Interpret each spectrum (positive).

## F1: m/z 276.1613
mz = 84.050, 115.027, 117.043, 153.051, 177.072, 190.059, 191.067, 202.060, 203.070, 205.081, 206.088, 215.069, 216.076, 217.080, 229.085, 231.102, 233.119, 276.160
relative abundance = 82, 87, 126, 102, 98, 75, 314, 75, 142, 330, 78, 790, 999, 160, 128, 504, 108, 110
Losses from the precursor: C2H7N to 231.102. Elutes at 3.7 min.

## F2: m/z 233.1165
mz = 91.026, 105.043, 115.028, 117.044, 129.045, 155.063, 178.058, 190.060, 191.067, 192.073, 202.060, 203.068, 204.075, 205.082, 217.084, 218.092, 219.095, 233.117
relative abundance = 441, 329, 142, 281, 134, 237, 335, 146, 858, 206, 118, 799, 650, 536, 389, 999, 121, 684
Best ion formula, uncertain: C14H17O3+. The call may need more than this one scan. Some main peaks are unassigned, so the spectrum may be mixed. Elutes at 3.8 min.

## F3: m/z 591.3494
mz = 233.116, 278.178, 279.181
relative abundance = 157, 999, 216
Candidate ion formulas, none certain: C28H51N2O11+ (score 0.10, explains 95%). Elutes at 3.8 min.

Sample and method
Instrument: impact HD
Sample metadata: run type: pooled QC
Dataset: Mount Pisgah Mushrooms 2019 Samples
Accession: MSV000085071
